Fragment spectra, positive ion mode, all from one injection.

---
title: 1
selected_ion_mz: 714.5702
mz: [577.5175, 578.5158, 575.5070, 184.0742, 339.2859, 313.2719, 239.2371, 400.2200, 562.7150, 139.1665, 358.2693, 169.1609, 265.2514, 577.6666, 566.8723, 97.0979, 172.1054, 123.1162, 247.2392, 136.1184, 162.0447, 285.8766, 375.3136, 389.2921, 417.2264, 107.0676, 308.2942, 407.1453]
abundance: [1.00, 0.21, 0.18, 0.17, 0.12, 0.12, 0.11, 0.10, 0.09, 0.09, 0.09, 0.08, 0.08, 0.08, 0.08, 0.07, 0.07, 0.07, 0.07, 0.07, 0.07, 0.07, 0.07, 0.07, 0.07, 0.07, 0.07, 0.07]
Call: Fragments with one fitting formula: 123.1162 C9H15+. Formula: undetermined. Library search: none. tR 9.3 min.

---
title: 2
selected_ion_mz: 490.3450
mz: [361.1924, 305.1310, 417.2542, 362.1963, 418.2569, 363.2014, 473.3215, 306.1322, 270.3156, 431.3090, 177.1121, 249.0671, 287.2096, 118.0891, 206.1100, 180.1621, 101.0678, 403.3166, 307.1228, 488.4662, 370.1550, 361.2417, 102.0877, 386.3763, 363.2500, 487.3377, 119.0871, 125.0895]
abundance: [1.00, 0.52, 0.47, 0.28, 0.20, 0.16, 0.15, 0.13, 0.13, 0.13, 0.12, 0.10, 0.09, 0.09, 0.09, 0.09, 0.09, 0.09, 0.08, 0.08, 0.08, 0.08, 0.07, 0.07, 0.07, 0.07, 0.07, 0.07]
ion: ["C21H30O3P+", "C17H22O3P+", "C25H38O3P+", null, null, null, null, null, "C18H40N+", null, null, "C13H14O3P+", null, null, null, null, null, null, null, null, null, null, null, "C27H48N+", null, null, null, null]
Call: Ion formula probably C29H49NO3P+. This ion alone may not settle the call. tR 9.9 min.

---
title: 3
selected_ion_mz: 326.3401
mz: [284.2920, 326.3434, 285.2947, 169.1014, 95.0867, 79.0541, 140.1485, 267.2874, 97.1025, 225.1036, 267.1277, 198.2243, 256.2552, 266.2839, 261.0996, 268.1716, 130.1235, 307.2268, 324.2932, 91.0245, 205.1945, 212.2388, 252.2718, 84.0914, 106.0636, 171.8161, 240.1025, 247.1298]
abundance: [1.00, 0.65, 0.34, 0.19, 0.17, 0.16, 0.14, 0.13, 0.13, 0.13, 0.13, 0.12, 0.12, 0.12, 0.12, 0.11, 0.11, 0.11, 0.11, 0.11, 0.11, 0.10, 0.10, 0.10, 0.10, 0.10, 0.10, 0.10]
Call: Ion formula probably C21H44NO+. This scan alone may not settle the call. tR 10.1 min.

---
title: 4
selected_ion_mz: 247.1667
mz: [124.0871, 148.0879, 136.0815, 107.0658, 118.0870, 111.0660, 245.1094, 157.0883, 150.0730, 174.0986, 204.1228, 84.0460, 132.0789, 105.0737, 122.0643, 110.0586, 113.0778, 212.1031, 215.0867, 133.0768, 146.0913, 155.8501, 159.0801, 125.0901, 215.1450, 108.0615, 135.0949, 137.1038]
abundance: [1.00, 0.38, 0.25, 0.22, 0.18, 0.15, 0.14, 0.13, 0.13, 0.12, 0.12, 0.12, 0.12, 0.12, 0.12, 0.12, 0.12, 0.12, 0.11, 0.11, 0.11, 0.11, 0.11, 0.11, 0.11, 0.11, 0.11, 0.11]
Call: Possibly a dimer of the ion at 124.0871. Fragments with one fitting formula: 118.0870 C5H12NO2+, 111.0660 C4H7N4+. Formula: undetermined. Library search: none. tR 11.0 min.

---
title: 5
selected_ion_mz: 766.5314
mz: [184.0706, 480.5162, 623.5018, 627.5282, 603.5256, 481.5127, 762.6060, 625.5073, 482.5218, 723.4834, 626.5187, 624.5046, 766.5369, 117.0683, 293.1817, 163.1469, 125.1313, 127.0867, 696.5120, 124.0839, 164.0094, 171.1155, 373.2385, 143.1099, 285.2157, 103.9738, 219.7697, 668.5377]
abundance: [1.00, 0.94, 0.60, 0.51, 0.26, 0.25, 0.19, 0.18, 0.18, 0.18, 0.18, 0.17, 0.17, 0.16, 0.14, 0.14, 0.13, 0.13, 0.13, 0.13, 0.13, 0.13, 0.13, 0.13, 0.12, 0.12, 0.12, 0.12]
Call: Fragments with one fitting formula: 127.0867 C6H11N2O+, 125.1313 C9H17+. Formula: undetermined. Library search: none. tR 12.7 min.

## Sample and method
Organism listed for the study: Pseudomonas aeruginosa group
Mass spectrometer: maXis
Setting: pH 5
Material: sputum culture in artificial CF medium
Project: WinCF pH Experiments
Tags: cystic fibrosis
Repository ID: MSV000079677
